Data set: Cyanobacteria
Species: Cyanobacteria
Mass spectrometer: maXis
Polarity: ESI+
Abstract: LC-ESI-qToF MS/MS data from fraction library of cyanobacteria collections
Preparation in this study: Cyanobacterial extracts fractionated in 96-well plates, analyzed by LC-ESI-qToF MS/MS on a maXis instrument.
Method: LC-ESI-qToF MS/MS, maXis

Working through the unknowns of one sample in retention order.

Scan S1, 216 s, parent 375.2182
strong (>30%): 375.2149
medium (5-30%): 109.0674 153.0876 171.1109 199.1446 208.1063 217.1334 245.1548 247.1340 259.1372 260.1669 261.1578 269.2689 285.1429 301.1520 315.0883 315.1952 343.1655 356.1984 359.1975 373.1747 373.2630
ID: Tentative composition C22H31O5+. A better scan would help confirm this. Much of the strong signal is not assigned to this ion.

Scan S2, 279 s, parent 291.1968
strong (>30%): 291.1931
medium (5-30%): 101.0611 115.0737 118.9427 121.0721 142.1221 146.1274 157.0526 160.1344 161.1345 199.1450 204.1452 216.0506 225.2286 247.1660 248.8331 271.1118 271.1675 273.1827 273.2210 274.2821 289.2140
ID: Tentative composition C18H27O3+. A better scan would help confirm this.

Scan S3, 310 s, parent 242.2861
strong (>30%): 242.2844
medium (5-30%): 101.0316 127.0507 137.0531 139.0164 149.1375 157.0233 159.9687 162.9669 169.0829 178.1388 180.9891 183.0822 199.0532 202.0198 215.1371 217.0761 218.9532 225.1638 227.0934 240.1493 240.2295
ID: Tentative composition C16H36N+. A better scan would help confirm this.

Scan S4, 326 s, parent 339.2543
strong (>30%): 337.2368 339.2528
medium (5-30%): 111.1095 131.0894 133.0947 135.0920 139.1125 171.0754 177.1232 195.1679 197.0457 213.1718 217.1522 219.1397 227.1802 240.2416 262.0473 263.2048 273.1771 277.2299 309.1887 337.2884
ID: The ion is C20H35O4+. A better scan would help confirm this.

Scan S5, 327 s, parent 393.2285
strong (>30%): 233.1158 [C12H18NaO3+] 235.1293 [C12H20NaO3+] 305.1357 [C15H22NaO5+] 359.2183
medium (5-30%): 123.0816 [C8H11O+] 135.0823 [C9H11O+] 181.0884 192.1098 207.1000 208.1037 221.1109 234.1180 247.1323 [C13H20NaO3+] 249.1489 261.1459 [C14H22NaO3+] 275.1606 [C15H24NaO3+] 279.1617 [C16H23O4+] 287.1259 287.1548 289.1739 [C16H26NaO3+] 307.1505 360.2224
ID: Tentative composition C20H34NaO6+. A better scan would help confirm this.

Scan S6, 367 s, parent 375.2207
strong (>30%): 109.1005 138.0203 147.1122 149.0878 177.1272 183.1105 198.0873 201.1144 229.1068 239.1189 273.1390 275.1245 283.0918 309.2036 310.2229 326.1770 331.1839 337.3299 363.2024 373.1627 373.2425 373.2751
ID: Tentative composition C22H31O5+. A better scan would help confirm this.

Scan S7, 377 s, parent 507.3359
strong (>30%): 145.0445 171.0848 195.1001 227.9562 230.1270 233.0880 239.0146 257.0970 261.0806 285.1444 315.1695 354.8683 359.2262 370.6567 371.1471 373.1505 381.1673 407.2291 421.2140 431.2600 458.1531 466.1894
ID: Tentative composition C29H47O7+. A better scan would help confirm this.

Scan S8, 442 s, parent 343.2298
strong (>30%): 105.0722 117.0711 [C9H9+] 131.0853 [C10H11+] 133.1042 143.0831 145.1003 [C11H13+] 147.1137 149.0987 155.0853 [C12H11+] 159.0777 159.1171 [C12H15+] 161.0954 [C11H13O+] 169.1037 171.1160 [C13H15+] 173.1330 [C13H17+] 177.0896 [C11H13O2+] 183.1187 [C14H15+] 189.1255 [C13H17O+] 201.1277 [C14H17O+] 299.2022 [C20H27O2+] 300.2018 327.2360
ID: Tentative composition C22H31O3+.

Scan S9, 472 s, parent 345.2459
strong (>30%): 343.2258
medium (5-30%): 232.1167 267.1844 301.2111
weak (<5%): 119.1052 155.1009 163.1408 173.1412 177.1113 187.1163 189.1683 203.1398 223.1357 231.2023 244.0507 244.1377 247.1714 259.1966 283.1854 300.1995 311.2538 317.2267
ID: Tentative composition C22H33O3+. A better scan would help confirm this.

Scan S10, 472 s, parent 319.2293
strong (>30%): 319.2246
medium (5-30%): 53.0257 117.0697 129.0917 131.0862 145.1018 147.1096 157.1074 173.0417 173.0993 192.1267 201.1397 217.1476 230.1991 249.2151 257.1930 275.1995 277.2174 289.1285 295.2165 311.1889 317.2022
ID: Tentative composition C20H31O3+. A better scan would help confirm this.

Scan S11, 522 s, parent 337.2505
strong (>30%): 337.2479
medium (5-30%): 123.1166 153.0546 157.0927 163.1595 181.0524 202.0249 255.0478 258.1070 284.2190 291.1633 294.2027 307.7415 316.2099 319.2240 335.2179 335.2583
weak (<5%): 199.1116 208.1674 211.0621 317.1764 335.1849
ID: Tentative composition C22H34NaO+. This ion alone may not settle the call.

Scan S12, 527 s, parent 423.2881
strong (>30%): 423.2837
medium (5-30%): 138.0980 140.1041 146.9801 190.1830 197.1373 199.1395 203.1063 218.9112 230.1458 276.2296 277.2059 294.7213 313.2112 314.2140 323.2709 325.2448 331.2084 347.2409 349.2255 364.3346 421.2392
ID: Tentative composition C26H40NaO3+. This ion alone may not settle the call.

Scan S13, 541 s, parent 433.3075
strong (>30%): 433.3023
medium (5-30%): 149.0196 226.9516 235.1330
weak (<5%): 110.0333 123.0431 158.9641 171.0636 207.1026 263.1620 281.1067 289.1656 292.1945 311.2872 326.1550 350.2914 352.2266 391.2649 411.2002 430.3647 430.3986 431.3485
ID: Tentative composition C28H42NaO2+. This ion alone may not settle the call.

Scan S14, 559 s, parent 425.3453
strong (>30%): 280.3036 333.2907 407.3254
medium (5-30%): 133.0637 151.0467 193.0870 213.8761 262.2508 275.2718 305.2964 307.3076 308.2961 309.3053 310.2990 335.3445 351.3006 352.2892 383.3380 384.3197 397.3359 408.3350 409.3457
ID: Tentative composition C29H45O2+. A better scan would help confirm this. Much of the strong signal is not assigned to this ion.

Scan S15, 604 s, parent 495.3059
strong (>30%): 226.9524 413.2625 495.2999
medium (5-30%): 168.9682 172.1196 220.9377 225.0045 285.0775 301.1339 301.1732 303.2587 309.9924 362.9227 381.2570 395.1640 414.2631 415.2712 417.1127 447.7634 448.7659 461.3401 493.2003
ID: Tentative composition C29H45NaO3P+. This ion alone may not settle the call.

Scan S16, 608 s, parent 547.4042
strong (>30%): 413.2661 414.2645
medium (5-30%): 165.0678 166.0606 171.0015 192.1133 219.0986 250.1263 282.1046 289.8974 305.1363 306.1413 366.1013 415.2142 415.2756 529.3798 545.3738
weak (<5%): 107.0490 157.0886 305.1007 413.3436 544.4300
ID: The ion is C33H55O6+. A better scan would help confirm this. Much of the strong signal is not assigned to this ion.

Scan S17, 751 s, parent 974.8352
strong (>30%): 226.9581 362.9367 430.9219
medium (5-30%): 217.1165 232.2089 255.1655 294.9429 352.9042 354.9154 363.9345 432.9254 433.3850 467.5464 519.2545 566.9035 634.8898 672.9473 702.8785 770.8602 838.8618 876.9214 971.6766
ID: Tentative composition C58H113NNaO8+. This ion alone may not settle the call. Much of the strong signal is not assigned to this ion.
